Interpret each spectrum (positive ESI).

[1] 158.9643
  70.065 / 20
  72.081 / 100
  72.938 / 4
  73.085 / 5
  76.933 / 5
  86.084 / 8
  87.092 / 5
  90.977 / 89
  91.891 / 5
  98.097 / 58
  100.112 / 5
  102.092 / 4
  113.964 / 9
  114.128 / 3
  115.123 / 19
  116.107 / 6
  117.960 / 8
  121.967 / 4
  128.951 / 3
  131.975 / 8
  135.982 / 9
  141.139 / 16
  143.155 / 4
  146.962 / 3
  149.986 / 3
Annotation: Likely inorganic or metal-containing ion. A better scan would help confirm this. Estimated probability 0.78. Observed at 8.3 min.

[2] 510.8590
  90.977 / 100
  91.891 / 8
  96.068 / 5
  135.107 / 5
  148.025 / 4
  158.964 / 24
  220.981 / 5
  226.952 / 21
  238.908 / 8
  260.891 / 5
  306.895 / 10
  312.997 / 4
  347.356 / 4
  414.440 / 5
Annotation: Likely inorganic or metal-containing ion. Estimated probability 0.80. Observed at 8.3 min.

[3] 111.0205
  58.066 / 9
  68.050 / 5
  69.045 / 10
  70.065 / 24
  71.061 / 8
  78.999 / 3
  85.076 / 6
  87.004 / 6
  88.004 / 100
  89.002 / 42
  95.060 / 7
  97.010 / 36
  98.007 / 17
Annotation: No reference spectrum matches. Formula: undetermined. Observed at 8.3 min.

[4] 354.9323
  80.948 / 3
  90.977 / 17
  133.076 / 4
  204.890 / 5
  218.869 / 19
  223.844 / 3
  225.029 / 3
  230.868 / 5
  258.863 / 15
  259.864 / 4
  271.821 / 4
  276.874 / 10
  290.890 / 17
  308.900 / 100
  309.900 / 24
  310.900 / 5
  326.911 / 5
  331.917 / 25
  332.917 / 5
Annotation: Likely inorganic or metal-containing ion. Estimated probability 0.80. Observed at 8.3 min.

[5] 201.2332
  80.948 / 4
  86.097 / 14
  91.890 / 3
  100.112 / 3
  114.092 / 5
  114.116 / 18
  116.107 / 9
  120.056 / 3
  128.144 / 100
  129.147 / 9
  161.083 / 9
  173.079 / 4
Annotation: Likely formula C12H28N2 ([M+H]+, ion C12H29N2+). Estimated probability 0.84. Observed at 8.3 min.
Ranked candidates for C12H28N2 [M+H]+: N,N,N',N'-tetraethylbutane-1,4-diamine, CCN(CC)CCCCN(CC)CC, p=13%; something else, p=87%
Peak assignments: 128.144: C8H18N+ (loss of C4H11N); 86.097: C5H12N+ (loss of C7H17N)

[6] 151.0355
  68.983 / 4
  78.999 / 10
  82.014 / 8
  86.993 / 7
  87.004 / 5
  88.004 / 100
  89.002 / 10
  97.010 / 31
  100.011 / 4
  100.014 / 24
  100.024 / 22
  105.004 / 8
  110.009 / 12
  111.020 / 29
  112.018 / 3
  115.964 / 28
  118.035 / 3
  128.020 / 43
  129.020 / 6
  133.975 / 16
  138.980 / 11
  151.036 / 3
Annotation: Probably not a sample metabolite as such: magnesium adduct ion, MgC5H7N2O2+. A better scan would help confirm this. Estimated probability 0.77. Observed at 8.3 min.

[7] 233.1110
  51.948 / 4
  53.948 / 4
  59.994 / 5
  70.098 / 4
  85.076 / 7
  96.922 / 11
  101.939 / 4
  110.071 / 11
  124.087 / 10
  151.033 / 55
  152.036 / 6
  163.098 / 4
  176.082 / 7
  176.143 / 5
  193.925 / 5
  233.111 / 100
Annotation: Likely formula C13H16N2S ([M+H]+, ion C13H17N2S+). A better scan would help confirm this. Estimated probability 0.86. Observed at 8.3 min.
Ranked candidates for C13H16N2S [M+H]+: Rezatomidine, Cc1cccc(C(C)c2c[nH]c(=S)[nH]2)c1C, p=10%; N-Cyclohexyl-1,3-benzothiazol-2-amine, c1ccc2sc(NC3CCCCC3)nc2c1, p=4%; something else, p=86%
Peak assignments: 233.111: precursor; 151.033: C7H7N2S+ (loss of C6H10); 85.076: C4H9N2+ (loss of C9H8S)

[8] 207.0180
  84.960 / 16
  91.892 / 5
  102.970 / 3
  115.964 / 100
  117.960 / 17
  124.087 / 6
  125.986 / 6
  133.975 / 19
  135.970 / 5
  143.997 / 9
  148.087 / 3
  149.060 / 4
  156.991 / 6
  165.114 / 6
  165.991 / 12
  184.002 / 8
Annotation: Likely inorganic or metal-containing ion. Estimated probability 0.80. Observed at 8.3 min.

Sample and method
Organism or sample type: Homo sapiens
MS platform: Q Exactive
Material: serum
Dataset: U19 T1000 Serum Untargeted Metabolomics
